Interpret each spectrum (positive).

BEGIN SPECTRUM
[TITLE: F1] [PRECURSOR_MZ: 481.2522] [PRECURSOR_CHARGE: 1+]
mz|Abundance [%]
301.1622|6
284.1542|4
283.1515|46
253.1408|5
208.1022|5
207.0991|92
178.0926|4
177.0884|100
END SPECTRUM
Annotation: Likely formula C11H19NO4 ([2M+Na]+, ion C22H38N2NaO8+). Another ion of the same compound would help confirm this. It comes off at 3.2 min.
Assigned peaks: 301.1622 C13H26NaO6+ loss of C9H12N2O2; 283.1515 C13H24NaO5+ loss of C9H14N2O3; 253.1408 C12H22NaO4+; 207.0991 C10H16NaO3+; 177.0884 C9H14NaO2+

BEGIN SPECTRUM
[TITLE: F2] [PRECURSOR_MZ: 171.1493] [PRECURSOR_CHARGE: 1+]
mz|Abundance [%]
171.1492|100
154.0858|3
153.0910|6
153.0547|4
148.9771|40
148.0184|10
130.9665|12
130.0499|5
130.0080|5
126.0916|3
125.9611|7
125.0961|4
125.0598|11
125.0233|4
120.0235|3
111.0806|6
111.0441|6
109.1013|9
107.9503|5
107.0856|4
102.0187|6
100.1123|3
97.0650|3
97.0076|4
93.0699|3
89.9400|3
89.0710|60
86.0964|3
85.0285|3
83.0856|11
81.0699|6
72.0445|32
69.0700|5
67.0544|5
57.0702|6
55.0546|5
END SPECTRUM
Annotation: Tentatively 3-Cyclohexyl-1,1-dimethylurea, CN(C)C(=O)NC1CCCCC1 (C9H18N2O, [M+H]+). It comes off at 3.3 min.
Possible structures for C9H18N2O [M+H]+ (probability): 3-Cyclohexyl-1,1-dimethylurea, CN(C)C(=O)NC1CCCCC1: 0.55; not listed: 0.45
Assigned peaks: 171.1492 precursor; 126.0916 C7H12NO+ loss of C2H7N; 125.0961 C8H13O+ loss of CH6N2; 111.0806 C7H11O+ loss of C2H8N2; 109.1013 C8H13+ loss of CH6N2O; 107.0856 C8H11+ loss of CH8N2O; 100.1123 C6H14N+ loss of C3H5NO; 97.0650 C6H9O+ loss of C3H10N2; 93.0699 C7H9+ loss of C2H10N2O; 89.0710 C3H9N2O+ loss of C6H10; 86.0964 C5H12N+ loss of C4H7NO; 83.0856 C6H11+ loss of C3H8N2O; 81.0699 C6H9+ loss of C3H10N2O; 72.0445 C3H6NO+ loss of C6H13N; 69.0700 C5H9+ loss of C4H10N2O; 67.0544 C5H7+ loss of C4H12N2O; 57.0702 C4H9+ loss of C5H10N2O; 55.0546 C4H7+ loss of C5H12N2O

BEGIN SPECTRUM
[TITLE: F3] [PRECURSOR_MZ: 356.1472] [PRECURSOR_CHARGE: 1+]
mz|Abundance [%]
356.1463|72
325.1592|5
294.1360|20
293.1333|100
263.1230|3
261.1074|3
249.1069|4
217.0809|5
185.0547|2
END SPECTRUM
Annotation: Ion formula C18H23NNaO5+; adduct and structure open. Another ion of the same compound would help confirm this. It comes off at 3.3 min.

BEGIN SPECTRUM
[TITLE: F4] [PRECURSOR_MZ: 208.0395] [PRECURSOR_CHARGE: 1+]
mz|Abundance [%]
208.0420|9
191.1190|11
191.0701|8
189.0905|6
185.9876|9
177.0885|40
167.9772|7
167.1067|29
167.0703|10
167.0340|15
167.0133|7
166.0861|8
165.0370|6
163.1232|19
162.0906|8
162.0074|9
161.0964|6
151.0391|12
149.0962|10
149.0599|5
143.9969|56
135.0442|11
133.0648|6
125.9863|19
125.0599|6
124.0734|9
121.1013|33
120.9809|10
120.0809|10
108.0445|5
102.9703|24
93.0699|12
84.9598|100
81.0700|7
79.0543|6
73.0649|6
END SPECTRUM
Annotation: Low-mass fragments fit 73.0649 C4H9O+. Formula: undetermined. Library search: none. It comes off at 3.2 min.

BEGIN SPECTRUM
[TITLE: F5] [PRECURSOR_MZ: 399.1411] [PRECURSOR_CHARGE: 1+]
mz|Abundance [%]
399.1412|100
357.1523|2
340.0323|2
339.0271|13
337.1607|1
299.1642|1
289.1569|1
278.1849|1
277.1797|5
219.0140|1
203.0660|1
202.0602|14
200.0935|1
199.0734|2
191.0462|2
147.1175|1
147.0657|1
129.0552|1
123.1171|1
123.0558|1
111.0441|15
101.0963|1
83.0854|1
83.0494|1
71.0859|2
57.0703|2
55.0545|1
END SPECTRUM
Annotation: Ion formula probably C20H24NaO7+. It comes off at 3.3 min.
Possible structures for C20H24O7 [M+Na]+ (probability): COc1cc(C(O)C(CO)Oc2ccc(C=CCO)cc2OC)ccc1O: 0.14; COc1cc(C(O)C(CO)c2cc(C=CCO)cc(OC)c2O)ccc1O: 0.03; not listed: 0.83
Assigned peaks: 399.1412 precursor; 202.0602 C10H11NaO3+•; 199.0734 C11H12NaO2+; 191.0462 C12H8NaO+; 147.1175 C11H15+; 147.0657 C6H11O4+; 129.0552 C6H9O3+; 123.1171 C9H15+; 111.0441 C6H7O2+; 83.0854 C6H11+; 83.0494 C5H7O+; 71.0859 C5H11+; 57.0703 C4H9+; 55.0545 C4H7+

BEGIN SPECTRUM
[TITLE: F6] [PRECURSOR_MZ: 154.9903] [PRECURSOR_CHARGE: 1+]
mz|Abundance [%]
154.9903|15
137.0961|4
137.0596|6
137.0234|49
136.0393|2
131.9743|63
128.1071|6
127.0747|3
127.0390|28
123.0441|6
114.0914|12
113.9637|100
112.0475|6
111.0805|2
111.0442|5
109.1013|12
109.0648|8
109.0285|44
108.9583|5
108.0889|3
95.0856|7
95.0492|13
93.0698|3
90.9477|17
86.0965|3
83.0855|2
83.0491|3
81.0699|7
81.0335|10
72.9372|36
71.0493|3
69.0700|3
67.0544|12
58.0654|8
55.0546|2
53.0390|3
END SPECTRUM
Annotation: Likely iron adduct ion: FeC4H7N2O+. It comes off at 3.2 min.

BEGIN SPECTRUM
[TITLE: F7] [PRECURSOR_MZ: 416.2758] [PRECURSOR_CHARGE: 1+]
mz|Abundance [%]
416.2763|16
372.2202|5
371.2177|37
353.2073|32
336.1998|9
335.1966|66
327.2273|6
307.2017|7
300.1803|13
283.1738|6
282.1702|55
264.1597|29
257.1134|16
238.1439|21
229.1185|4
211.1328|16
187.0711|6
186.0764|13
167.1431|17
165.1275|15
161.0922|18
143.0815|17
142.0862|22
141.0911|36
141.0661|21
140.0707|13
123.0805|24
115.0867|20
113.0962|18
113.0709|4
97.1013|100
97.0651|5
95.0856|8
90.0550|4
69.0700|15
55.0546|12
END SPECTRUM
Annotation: Mass differences fit C2H7N to 371.2177. Tentative formulas, best first: C20H38N3O6+ (95% of fragment height). Top candidate: [M+H]+ of C20H37N3O6. Assuming C20H38N3O6+: assigned ions: 371.2177 C18H31N2O6+, 353.2073 C18H29N2O5+, 335.1966 C18H27N2O4+, 327.2273 C17H31N2O4+, 307.2017 C17H27N2O3+, 300.1803 C15H26NO5+, 282.1702 C15H24NO4+, 257.1134 C11H17N2O5+, 238.1439 C13H20NO3+, 211.1328 C12H19O3+, 187.0711 C7H11N2O4+, 186.0764 C8H12NO4+, 167.1431 C11H19O+, 165.1275 C11H17O+, 161.0922 C6H13N2O3+, 143.0815 C6H11N2O2+, 142.0862 C7H12NO2+, 141.0911 C8H13O2+, 141.0661 C6H9N2O2+, 140.0707 C7H10NO2+, 123.0805 C8H11O+, 115.0867 C5H11N2O+, 113.0962 C7H13O+, 113.0709 C5H9N2O+, 97.1013 C7H13+, 97.0651 C6H9O+, 95.0856 C7H11+, 90.0550 C3H8NO2+, 69.0700 C5H9+, 55.0546 C4H7+. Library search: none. It comes off at 3.2 min.

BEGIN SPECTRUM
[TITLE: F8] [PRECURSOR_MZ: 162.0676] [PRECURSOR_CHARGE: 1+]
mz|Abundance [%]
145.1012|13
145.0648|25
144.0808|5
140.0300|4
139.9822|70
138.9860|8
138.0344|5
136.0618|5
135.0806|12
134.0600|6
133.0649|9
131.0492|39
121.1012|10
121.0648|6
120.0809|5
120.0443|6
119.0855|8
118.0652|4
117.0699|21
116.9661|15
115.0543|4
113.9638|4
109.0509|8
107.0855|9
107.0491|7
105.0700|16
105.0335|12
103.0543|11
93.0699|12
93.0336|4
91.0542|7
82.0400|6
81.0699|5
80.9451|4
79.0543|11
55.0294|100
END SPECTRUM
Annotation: Low-mass fragments fit 121.0648 C8H9O+, 117.0699 C9H9+, 107.0491 C7H7O+, 105.0700 C8H9+, 103.0543 C8H7+, 93.0699 C7H9+, 91.0542 C7H7+, 82.0400 C3H4N3+, 79.0543 C6H7+, 55.0294 C2H3N2+. Formula: undetermined. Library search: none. It comes off at 3.3 min.

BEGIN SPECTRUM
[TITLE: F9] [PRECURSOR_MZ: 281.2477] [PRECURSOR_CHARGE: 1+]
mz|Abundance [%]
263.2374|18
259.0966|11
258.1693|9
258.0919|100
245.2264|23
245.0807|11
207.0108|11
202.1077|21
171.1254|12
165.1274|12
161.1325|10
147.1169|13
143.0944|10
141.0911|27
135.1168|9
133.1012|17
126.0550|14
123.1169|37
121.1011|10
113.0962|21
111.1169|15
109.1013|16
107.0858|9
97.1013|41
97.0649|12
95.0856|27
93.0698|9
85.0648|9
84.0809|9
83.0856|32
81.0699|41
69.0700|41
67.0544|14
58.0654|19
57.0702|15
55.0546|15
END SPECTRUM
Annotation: Ion formula C18H33O2+; adduct and structure open. It comes off at 3.2 min.
Assigned peaks: 263.2374 C18H31O+ loss of H2O; 245.2264 C18H29+ loss of 2 H2O; 165.1274 C11H17O+ loss of C7H16O; 147.1169 C11H15+ loss of C7H18O2; 141.0911 C8H13O2+ loss of C10H20; 135.1168 C10H15+ loss of C8H18O2; 133.1012 C10H13+ loss of C8H20O2; 123.1169 C9H15+ loss of C9H18O2; 121.1011 C9H13+ loss of C9H20O2; 113.0962 C7H13O+ loss of C11H20O; 111.1169 C8H15+ loss of C10H18O2; 109.1013 C8H13+ loss of C10H20O2; 107.0858 C8H11+ loss of C10H22O2; 97.1013 C7H13+ loss of C11H20O2; 97.0649 C6H9O+ loss of C12H24O; 95.0856 C7H11+ loss of C11H22O2; 93.0698 C7H9+ loss of C11H24O2; 85.0648 C5H9O+ loss of C13H24O; 83.0856 C6H11+ loss of C12H22O2; 81.0699 C6H9+; 69.0700 C5H9+; 67.0544 C5H7+; 57.0702 C4H9+; 55.0546 C4H7+

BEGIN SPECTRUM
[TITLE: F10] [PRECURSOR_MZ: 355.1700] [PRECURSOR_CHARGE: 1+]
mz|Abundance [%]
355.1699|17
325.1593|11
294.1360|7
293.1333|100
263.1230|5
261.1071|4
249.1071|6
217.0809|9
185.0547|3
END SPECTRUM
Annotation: Ion formula probably C12H24N6NaO5+. It comes off at 3.3 min.
Possible structures for C12H24N6O5 [M+Na]+ (probability): COCN(COC)c1nc(NCO)nc(N(COC)COC)n1: 0.20; COCNc1nc(N(CO)COC)nc(N(COC)COC)n1: 0.15; not listed: 0.65
Assigned peaks: 355.1699 precursor; 325.1593 C11H22N6NaO4+ loss of CH2O; 293.1333 C10H18N6NaO3+ loss of C2H6O2; 263.1230 C9H16N6NaO2+ loss of C3H8O3; 249.1071 C8H14N6NaO2+ loss of C4H10O3

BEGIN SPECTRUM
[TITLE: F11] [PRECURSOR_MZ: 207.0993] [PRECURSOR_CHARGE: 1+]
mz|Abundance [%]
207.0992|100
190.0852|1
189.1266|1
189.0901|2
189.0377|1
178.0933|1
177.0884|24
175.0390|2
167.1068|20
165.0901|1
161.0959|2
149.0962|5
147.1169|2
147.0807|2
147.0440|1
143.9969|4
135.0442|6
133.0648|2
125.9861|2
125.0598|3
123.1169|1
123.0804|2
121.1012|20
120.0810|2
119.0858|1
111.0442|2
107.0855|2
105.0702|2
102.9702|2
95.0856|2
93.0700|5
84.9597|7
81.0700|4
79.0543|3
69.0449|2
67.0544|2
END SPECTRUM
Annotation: Ion formula probably C10H16NaO3+. This scan alone may not settle the call. It comes off at 3.3 min.
Assigned peaks: 207.0992 precursor; 177.0884 C9H14NaO2+ loss of CH2O; 167.1068 C10H15O2+ loss of HNaO; 149.0962 C10H13O+ loss of H3NaO2; 147.0807 C10H11O+ loss of H5NaO2; 133.0648 C9H9O+ loss of CH7NaO2; 125.0598 C7H9O2+ loss of C3H7NaO; 123.1169 C9H15+ loss of CHNaO3; 123.0804 C8H11O+ loss of C2H5NaO2; 121.1012 C9H13+ loss of CH3NaO3; 119.0858 C9H11+ loss of CH5NaO3; 111.0442 C6H7O2+ loss of C4H9NaO; 107.0855 C8H11+ loss of C2H5NaO3; 105.0702 C8H9+ loss of C2H7NaO3; 95.0856 C7H11+ loss of C3H5NaO3; 93.0700 C7H9+ loss of C3H7NaO3; 81.0700 C6H9+ loss of C4H7NaO3; 79.0543 C6H7+ loss of C4H9NaO3; 67.0544 C5H7+ loss of C5H9NaO3

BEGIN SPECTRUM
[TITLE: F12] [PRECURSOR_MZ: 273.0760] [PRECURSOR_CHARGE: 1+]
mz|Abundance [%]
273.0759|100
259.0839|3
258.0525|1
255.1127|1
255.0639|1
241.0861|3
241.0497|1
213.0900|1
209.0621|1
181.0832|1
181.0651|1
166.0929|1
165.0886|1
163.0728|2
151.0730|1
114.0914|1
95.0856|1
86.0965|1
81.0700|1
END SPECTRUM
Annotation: Mass differences fit CH4O to 241.0497. Low-mass fragments fit 114.0914 C6H12NO+, 86.0965 C5H12N+. Formula: undetermined. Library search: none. It comes off at 3.2 min.

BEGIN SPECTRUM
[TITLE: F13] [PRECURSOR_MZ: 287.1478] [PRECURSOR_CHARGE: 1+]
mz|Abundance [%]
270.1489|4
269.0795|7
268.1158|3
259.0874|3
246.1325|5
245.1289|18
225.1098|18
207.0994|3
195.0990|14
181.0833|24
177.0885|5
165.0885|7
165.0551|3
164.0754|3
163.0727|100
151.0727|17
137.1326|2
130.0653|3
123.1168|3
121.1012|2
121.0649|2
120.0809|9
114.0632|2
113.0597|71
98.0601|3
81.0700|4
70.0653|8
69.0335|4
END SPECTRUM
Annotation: Ion formula probably C14H23O6+. Another ion of the same compound would help confirm this. Some main peaks are unassigned, so the spectrum may be mixed. It comes off at 3.3 min.

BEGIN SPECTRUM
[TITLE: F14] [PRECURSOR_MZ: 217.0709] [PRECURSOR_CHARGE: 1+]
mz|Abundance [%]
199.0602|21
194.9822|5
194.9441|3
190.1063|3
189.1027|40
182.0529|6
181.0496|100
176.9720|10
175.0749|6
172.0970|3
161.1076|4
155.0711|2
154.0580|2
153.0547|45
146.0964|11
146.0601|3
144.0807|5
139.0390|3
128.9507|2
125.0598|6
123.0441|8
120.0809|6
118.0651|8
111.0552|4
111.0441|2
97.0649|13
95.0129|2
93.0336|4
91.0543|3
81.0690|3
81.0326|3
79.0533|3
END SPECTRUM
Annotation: Ion formula probably C9H13O6+. This spectrum alone may not be enough to confirm it. It comes off at 3.2 min.
Assigned peaks: 199.0602 C9H11O5+ loss of H2O; 181.0496 C9H9O4+ loss of 2 H2O; 153.0547 C8H9O3+ loss of CH2O2 + H2O; 125.0598 C7H9O2+ loss of C2H4O4; 123.0441 C7H7O2+ loss of C2H6O4; 97.0649 C6H9O+ loss of C3H4O5

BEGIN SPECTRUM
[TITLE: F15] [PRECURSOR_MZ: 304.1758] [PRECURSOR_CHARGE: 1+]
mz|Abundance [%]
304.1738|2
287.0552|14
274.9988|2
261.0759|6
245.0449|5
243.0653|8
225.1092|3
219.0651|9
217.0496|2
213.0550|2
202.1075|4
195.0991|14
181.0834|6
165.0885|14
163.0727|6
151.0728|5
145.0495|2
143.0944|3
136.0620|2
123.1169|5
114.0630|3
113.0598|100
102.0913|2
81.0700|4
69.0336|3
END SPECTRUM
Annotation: [M+NH4]+ of C14H22O6, probably C=C(C)C(=O)OCCOCCOCCOC(=O)C(=C)C. It comes off at 3.2 min.
Possible structures for C14H22O6 [M+NH4]+ (probability): C=C(C)C(=O)OCCOCCOCCOC(=O)C(=C)C: 0.71; not listed: 0.29
Assigned peaks: 304.1738 precursor; 123.1169 C9H15+ loss of C5H11NO6; 113.0598 C6H9O2+ from *CCOC(=O)C(=C)C

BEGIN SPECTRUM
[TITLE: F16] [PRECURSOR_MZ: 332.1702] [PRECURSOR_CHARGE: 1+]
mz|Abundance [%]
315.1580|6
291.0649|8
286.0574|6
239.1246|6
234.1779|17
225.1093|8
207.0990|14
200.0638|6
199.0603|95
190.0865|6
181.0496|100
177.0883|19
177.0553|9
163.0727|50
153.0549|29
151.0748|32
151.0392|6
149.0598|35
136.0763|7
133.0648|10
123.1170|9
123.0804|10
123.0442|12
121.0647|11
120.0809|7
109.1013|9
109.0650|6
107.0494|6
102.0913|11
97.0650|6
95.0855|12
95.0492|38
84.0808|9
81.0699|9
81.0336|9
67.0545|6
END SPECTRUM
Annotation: Ion formula probably C15H26NO7+. This scan alone may not settle the call. It comes off at 3.2 min.
Assigned peaks: 199.0603 C9H11O5+ loss of C6H15NO2; 181.0496 C9H9O4+ loss of C6H17NO3; 177.0553 C10H9O3+ loss of C5H17NO4; 153.0549 C8H9O3+ loss of C7H17NO4; 151.0748 C9H11O2+ loss of C6H15NO5; 151.0392 C8H7O3+ loss of C7H19NO4; 149.0598 C9H9O2+ loss of C6H17NO5; 136.0763 C8H10NO+ loss of C7H16O6; 133.0648 C9H9O+ loss of C6H17NO6; 123.1170 C9H15+; 123.0804 C8H11O+; 123.0442 C7H7O2+; 121.0647 C8H9O+; 120.0809 C8H10N+; 109.1013 C8H13+; 109.0650 C7H9O+; 107.0494 C7H7O+; 102.0913 C5H12NO+; 97.0650 C6H9O+; 95.0855 C7H11+; 95.0492 C6H7O+; 84.0808 C5H10N+; 81.0699 C6H9+; 81.0336 C5H5O+; 67.0545 C5H7+

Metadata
Acquired on: Q Exactive
Sample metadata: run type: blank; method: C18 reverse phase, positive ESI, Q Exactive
Title: Chemical and Genetic Fungal Diversity
Tags: LCMS, ALTERNARIA
